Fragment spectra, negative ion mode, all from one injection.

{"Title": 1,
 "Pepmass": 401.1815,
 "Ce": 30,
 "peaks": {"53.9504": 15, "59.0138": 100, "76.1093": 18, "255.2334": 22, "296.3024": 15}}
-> Ion formula probably C19H29O9-. This scan alone may not settle the call. Estimated probability 0.87. The spectrum may be mixed. Observed at 4.2 min.
Peak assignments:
59.0138 C2H3O2-

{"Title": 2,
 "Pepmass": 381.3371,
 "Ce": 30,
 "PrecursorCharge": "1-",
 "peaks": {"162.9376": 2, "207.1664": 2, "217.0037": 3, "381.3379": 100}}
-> Ion formula probably C24H45O3-. This scan alone may not settle the call. Observed at 4.2 min.

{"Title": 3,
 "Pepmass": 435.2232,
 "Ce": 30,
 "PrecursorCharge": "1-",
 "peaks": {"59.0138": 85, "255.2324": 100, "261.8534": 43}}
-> Ion formula probably C20H35O10-. Another ion of the same compound would help confirm this. Estimated probability 0.69. The spectrum may be mixed. Observed at 4.2 min.
Peak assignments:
59.0138 C2H3O2-
255.2324 C16H31O2-

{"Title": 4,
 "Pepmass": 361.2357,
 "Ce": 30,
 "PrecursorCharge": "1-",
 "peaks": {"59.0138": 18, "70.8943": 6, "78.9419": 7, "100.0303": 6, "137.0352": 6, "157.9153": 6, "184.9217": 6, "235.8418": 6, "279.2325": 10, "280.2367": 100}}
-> No confident formula. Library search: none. Observed at 4.2 min.

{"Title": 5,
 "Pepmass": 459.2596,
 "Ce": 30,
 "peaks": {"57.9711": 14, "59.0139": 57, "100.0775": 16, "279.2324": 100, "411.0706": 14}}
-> Ion formula probably C23H39O9-. Another ion of the same compound would help confirm this. Estimated probability 0.73. The spectrum may be mixed. Observed at 4.2 min.
Peak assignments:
59.0139 C2H3O2-
279.2324 C18H31O2-

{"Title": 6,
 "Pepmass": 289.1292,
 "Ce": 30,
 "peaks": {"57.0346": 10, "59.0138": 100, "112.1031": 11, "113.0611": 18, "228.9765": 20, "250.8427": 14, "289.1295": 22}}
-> Ion formula probably C13H21O7-. Estimated probability 0.80. The spectrum may be mixed. Observed at 4.2 min.
Peak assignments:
57.0346 C3H5O-
59.0138 C2H3O2-
113.0611 C6H9O2-
289.1295 precursor

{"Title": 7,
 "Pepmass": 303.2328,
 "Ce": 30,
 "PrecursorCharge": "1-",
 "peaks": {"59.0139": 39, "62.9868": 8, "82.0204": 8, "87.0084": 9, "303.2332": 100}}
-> C20H31O2-; most likely C20H32O2 as [M-H]-. No structure assigned. This scan alone may not settle the call. Estimated probability 0.92. Observed at 4.2 min.
Peak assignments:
59.0139 C2H3O2-
303.2332 precursor

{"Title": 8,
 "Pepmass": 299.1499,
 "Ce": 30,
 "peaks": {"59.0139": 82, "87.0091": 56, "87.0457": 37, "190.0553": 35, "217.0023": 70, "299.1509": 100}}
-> Ion formula probably C15H23O6-. This scan alone may not settle the call. Estimated probability 0.72. The spectrum may be mixed. Observed at 4.2 min.
Peak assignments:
59.0139 C2H3O2-
87.0091 C3H3O3-
87.0457 C4H7O2-
299.1509 precursor

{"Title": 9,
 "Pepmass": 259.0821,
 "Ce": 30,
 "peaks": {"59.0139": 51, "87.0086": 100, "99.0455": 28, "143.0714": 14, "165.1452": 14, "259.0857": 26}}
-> C11H15O7-; most likely C11H16O7 as [M-H]-. No structure assigned. Estimated probability 0.78. The spectrum may be mixed. Observed at 4.2 min.
Peak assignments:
59.0139 C2H3O2-
87.0086 C3H3O3-
99.0455 C5H7O2-
143.0714 C7H11O3-
Chance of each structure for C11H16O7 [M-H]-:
0.18 CC(=O)C1(O)OC(C)C(O)(C(C)=O)C1(O)C(C)=O
0.12 CC(=O)OC1C(C)OC(O)(C(C)=O)C1(O)C(C)=O
0.09 CCCCC(=O)OCC(O)C1OC(=O)C(O)=C1O
0.61 other

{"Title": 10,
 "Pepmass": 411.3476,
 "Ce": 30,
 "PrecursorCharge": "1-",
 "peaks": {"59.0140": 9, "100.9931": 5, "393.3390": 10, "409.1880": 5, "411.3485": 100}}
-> Ion formula C25H47O4-; adduct and structure open. Observed at 4.2 min.

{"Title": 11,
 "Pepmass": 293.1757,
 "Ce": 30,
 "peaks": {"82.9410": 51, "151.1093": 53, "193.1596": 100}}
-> C17H25O4-; most likely C17H26O4 as [M-H]-. No structure assigned. Observed at 4.2 min.

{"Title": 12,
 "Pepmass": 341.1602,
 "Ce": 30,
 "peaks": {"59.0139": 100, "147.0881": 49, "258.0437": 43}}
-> C17H25O7-; most likely C17H26O7 as [M-H]-. No structure assigned. Estimated probability 0.71. The spectrum may be mixed. Observed at 4.2 min.
Peak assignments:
59.0139 C2H3O2-

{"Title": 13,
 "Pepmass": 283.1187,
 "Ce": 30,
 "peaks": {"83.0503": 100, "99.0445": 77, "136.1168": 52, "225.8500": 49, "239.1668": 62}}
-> Ion formula probably C14H19O6-. Estimated probability 0.84. The spectrum may be mixed. Observed at 4.2 min.
Peak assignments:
83.0503 C5H7O-
99.0445 C5H7O2-

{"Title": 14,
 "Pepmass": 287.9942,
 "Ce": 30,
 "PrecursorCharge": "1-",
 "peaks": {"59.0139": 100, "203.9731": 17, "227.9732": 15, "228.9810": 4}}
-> Neutral losses: C2H4O2 to 227.9732. Candidate ion formulas, none certain: C8H8N3O5P2- (89% of fragment height); C6H11NO8PS- (96% of fragment height). Top candidate: [M-H]- of C8H9N3O5P2. Assuming C8H8N3O5P2-: peaks explained: 227.9732 C6H4N3O3P2-, 203.9731 C4H4N3O3P2-, 59.0139 C2H3O2-. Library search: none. Observed at 4.2 min.

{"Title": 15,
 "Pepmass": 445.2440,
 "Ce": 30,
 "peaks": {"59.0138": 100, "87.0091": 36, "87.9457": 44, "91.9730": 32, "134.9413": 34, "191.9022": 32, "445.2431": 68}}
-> Ion formula probably C22H37O9-. This scan alone may not settle the call. The spectrum may be mixed. Observed at 4.2 min.

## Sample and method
Instrument: Thermo Orbitrap ID-X Tribrid
Preparation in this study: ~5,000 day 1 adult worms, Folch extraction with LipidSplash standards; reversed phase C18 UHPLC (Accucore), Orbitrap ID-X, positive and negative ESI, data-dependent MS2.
Run type: pooled QC
Method: negative mode lipidomics, C18
Sample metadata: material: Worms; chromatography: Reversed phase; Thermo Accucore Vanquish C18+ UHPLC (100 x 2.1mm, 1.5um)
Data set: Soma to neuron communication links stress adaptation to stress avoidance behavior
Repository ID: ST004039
